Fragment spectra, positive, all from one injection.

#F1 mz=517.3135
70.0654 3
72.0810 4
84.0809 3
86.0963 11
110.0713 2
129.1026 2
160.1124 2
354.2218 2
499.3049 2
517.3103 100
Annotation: Losses from the precursor: H2O to 499.3049. By mass alone: 160.1124 C11H14N+, 129.1026 C6H13N2O+, 110.0713 C5H8N3+, 86.0963 C5H12N+, 84.0809 C5H10N+, 72.0810 C4H10N+, 70.0654 C4H8N+. No formula scored well. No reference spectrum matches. RT = 192 s

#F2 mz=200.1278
55.0547 7 C4H7+
83.0856 22 C6H11+
126.0913 100 C7H12NO+
127.0948 4
128.9506 7
131.9742 3
135.9453 3
146.9612 7
153.9557 3
200.1279 42 C10H18NO3+ (precursor)
Annotation: C10H18NO3+; most likely C10H17NO3 as [M+H]+. No structure assigned. RT = 194 s

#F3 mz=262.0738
76.9144 5
120.0807 7 C8H10N+
136.1119 24 C9H14N+
144.0804 7 C10H10N+
159.1173 6
167.1064 20 C10H15O2+
180.1019 100 C10H14NO2+
185.1176 16
189.1293 5
202.0517 7
Annotation: Tentative composition C10H16NO5S+. This scan alone may not settle the call. RT = 196 s

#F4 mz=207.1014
55.0547 6 C4H7+
84.9597 53
102.9703 14
120.9808 10
125.9861 3
137.0596 100 C8H9O2+
137.0955 3
143.9969 22
161.0960 12 C11H13O+
179.1063 11 C11H15O2+
Annotation: Composition C12H15O3+; not identified further. This scan alone may not settle the call. RT = 199 s

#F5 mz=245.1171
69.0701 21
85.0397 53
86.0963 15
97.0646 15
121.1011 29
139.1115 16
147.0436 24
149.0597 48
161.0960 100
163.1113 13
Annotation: By mass alone: 121.1011 C9H13+, 86.0963 C5H12N+, 85.0397 C3H5N2O+, 69.0701 C5H9+. No formula scored well. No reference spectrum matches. RT = 201 s

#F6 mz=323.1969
95.0857 4 C7H11+
108.0807 60 C7H10N+
126.0913 9 C7H12NO+
138.0914 15 C8H12NO+
156.1021 11 C8H14NO2+
166.0862 20 C9H12NO2+
168.1018 100 C9H14NO2+
180.1018 63 C10H14NO2+
245.1640 11 C15H21N2O+
305.1835 19
Annotation: Tentative composition C17H27N2O4+. RT = 209 s

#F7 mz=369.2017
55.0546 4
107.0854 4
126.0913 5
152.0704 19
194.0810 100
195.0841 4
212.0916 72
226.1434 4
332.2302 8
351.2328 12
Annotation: Candidate ion formulas, none certain: C18H29N2O6+ (79% of fragment height). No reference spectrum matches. RT = 210 s

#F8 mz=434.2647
86.0966 40 C5H12N+
107.0856 32 C8H11+
109.1011 68 C8H13+
168.1019 36 C9H14NO2+
263.1750 38 C15H23N2O2+
309.1800 34 C16H25N2O4+
397.3104 47
398.3135 32
415.3217 40
434.2662 100 C23H36N3O5+ (precursor)
Annotation: Composition C23H36N3O5+; not identified further. This scan alone may not settle the call. RT = 218 s

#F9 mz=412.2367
67.0547 33 C5H7+
81.0700 58 C6H9+
95.0856 80 C7H11+
99.0803 39 C6H11O+
109.1012 45 C8H13+
133.1012 35 C10H13+
189.1122 47 C9H17O4+
210.1122 33 C11H16NO3+
277.2164 100
279.2323 95
Annotation: Composition C18H38NO7S+; not identified further. RT = 225 s

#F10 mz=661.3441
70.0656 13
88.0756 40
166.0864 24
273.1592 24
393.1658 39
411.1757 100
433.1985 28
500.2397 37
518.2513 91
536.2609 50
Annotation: By mass alone: 88.0756 C4H10NO+, 70.0656 C4H8N+. No formula scored well. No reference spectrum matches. RT = 225 s

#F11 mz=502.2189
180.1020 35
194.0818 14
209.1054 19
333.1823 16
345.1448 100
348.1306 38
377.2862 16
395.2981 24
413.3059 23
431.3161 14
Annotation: Candidate ion formulas, none certain: C23H37NO9P+ (68% of fragment height). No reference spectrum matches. RT = 230 s

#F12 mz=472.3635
129.0909 12 C7H13O2+
159.1168 9 C12H15+
180.1019 100 C10H14NO2+
287.1390 22
303.1694 25
347.1603 53
348.1639 9
365.2838 12
383.2956 26 C26H39O2+
401.3054 27 C26H41O3+
Annotation: Tentative composition C26H50NO6+. RT = 231 s

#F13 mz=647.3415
148.0732 10 C7H11NNaO+
232.0945 64 C11H15NNaO3+
313.1522 18 C16H22N2NaO3+
365.1486 22
397.1756 37
490.2306 22 C26H33N3NaO5+
504.2487 10
522.2570 98
615.3165 20 C33H44N4NaO6+
647.3409 100 C34H48N4NaO7+ (precursor)
Annotation: C34H48N4NaO7+; most likely C34H48N4O7 as [M+Na]+. No structure assigned. RT = 232 s

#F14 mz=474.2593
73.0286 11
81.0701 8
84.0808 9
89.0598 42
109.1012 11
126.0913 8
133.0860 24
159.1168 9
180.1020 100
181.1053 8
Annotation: By mass alone: 159.1168 C12H15+, 133.0860 C6H13O3+, 126.0913 C7H12NO+, 109.1012 C8H13+, 89.0598 C4H9O2+, 84.0808 C5H10N+, 81.0701 C6H9+, 73.0286 C3H5O2+. Candidate ion formulas, none certain: C25H36N3O6+ (97% of fragment height). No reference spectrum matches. RT = 233 s

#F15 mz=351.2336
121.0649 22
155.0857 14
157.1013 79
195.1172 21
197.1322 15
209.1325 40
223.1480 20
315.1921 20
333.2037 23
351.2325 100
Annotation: By mass alone: 157.1013 C12H13+, 155.0857 C12H11+, 121.0649 C8H9O+. No formula scored well. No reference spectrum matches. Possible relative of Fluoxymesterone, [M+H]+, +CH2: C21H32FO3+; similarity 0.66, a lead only. RT = 235 s

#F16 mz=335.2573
81.0701 31 C6H9+
95.0855 43 C7H11+
121.1013 37 C9H13+
133.1013 37 C10H13+
138.0909 42
164.0706 62
208.0969 46
210.1125 100
281.2265 36 C21H29+
299.2359 56 C21H31O+
Annotation: Composition C21H35O3+; not identified further. RT = 237 s.
Candidates for C21H34O3 [M+H]+, with the chance of each: CC(=O)C1(O)CCC2C3CCC4CC(O)CCC4(C)C3CCC21C (13%) | CC(=O)C1CCC2C3CC(O)C4CC(O)CCC4(C)C3CCC12C (12%) | none of these (75%)

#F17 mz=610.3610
108.0808 13 C7H10N+
140.0682 10
150.0917 8 C9H12NO+
168.1020 38 C9H14NO2+
180.1019 12 C10H14NO2+
301.1545 8 C17H21N2O3+
303.1698 100 C17H23N2O3+
468.2490 11 C26H34N3O5+
593.3335 8 C33H45N4O6+
610.3599 58 C33H48N5O6+ (precursor)
Annotation: [M+NH4]+ of C33H44N4O6; best candidate, uncertain: Urobilinogen, CCC1=C(C)C(Cc2[nH]c(Cc3[nH]c(CC4NC(=O)C(C)=C4CC)c(C)c3CCC(=O)O)c(CCC(=O)O)c2C)NC1=O. RT = 241 s.
Candidates for C33H44N4O6 [M+NH4]+, with the chance of each: Urobilinogen, CCC1=C(C)C(Cc2[nH]c(Cc3[nH]c(CC4NC(=O)C(C)=C4CC)c(C)c3CCC(=O)O)c(CCC(=O)O)c2C)NC1=O (69%) | none of these (31%)

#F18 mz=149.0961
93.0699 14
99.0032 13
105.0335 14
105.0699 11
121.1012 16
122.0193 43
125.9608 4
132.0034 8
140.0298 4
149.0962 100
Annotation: Composition C10H13O+; not identified further. RT = 242 s

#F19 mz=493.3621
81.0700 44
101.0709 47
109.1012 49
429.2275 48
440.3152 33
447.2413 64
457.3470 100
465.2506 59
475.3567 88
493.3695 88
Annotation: By mass alone: 109.1012 C8H13+, 101.0709 C4H9N2O+, 81.0700 C6H9+. No formula scored well. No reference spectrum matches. RT = 244 s

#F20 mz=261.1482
99.0440 34 C5H7O2+
147.0804 33 C10H11O+
165.0547 33 C9H9O3+
199.1115 26 C14H15O+
215.1431 38 C15H19O+
230.1060 30
239.1116 84
243.1010 25
243.1378 100 C16H19O2+
261.1479 84 C16H21O3+ (precursor)
Annotation: Tentative composition C16H21O3+. The call may need more than this one scan. RT = 248 s

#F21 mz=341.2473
81.0701 16 C6H9+
93.0701 13 C7H9+
107.0854 25 C8H11+
133.1009 15 C10H13+
145.1010 20 C11H13+
147.1164 13 C11H15+
159.1165 26 C12H15+
161.1318 16 C12H17+
323.2373 18 C23H31O+
341.2473 100 C23H33O2+ (precursor)
Annotation: C23H33O2+; most likely C23H36O4 as [M+H-2H2O]+. No structure assigned. Class: Steroids and steroid derivatives. RT = 249 s

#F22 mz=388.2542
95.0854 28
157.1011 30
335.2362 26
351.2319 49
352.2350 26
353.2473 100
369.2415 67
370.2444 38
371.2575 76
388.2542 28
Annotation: Losses from the precursor: H2O to 370.2444. By mass alone: 157.1011 C12H13+, 95.0854 C7H11+. No formula scored well. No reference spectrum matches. RT = 252 s

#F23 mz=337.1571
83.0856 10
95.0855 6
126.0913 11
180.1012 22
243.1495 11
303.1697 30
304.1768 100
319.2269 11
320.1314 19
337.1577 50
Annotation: Losses from the precursor: NH3 to 320.1314, H2S to 303.1697. Candidate ion formulas, none certain: C17H25N2O3S+ (84% of fragment height). Top candidate: [M+H]+ of C17H24N2O3S. If C17H25N2O3S+: assigned ions: 320.1314 C17H22NO3S+, 303.1697 C17H23N2O3+, 243.1495 C15H19N2O+, 180.1012 C10H14NO2+, 126.0913 C7H12NO+, 95.0855 C7H11+, 83.0856 C6H11+. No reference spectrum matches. RT = 253 s

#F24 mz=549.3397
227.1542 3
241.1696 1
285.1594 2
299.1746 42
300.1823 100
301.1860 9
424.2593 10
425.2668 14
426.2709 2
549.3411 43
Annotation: No formula scored well. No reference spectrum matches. RT = 258 s

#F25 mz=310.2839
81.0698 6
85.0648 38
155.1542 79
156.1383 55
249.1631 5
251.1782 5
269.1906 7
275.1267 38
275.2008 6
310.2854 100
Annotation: By mass alone: 156.1383 C9H18NO+, 155.1542 C9H19N2+, 85.0648 C5H9O+, 81.0698 C6H9+. No formula scored well. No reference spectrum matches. RT = 263 s

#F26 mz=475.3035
69.0703 10 C5H9+
81.0699 16 C6H9+
95.0856 16 C7H11+
107.0856 16 C8H11+
109.1012 25 C8H13+
121.1011 12 C9H13+
133.1010 12 C10H13+
149.0963 10 C10H13O+
457.2857 14
475.3033 100 C28H43O6+ (precursor)
Annotation: Tentative composition C28H43O6+. This scan alone may not settle the call. RT = 272 s

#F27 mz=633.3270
73.0286 12 C3H5O2+
80.0545 7
87.0442 6 C4H7O2+
89.0597 24
133.0859 16
297.1561 10
315.1670 100
316.1718 7
341.1476 7 C17H22N2NaO4+
633.3257 38 C33H46N4NaO7+ (precursor)
Annotation: C33H46N4NaO7+; most likely C33H46N4O7 as [M+Na]+. No structure assigned. This ion alone may not settle the call. RT = 272 s

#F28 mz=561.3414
58.0417 12
73.0286 51 C3H5O2+
80.0546 25
87.0441 25 C4H7O2+
89.0597 100
102.0675 23
124.0806 12
133.0858 54
177.1121 22
561.3423 26 C32H49O8+ (precursor)
Annotation: Tentative composition C32H49O8+. This scan alone may not settle the call. RT = 273 s

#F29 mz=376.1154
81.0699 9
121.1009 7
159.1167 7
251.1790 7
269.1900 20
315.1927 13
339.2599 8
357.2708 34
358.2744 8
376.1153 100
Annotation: By mass alone: 159.1167 C12H15+, 121.1009 C9H13+, 81.0699 C6H9+. No formula scored well. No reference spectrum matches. RT = 275 s

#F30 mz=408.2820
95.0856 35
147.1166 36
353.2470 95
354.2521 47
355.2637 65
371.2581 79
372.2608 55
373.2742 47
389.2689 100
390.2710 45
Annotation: Tentative composition C24H39O5+. What was isolated is the M+1 isotope of that ion. RT = 284 s

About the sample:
Species: Rattus norvegicus
Acquired on: maXis
Material: feces
Method: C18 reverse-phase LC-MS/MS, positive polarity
Data set: MJ2.1 Metaboloties - C18-LC-MS/MS - Positive polarity
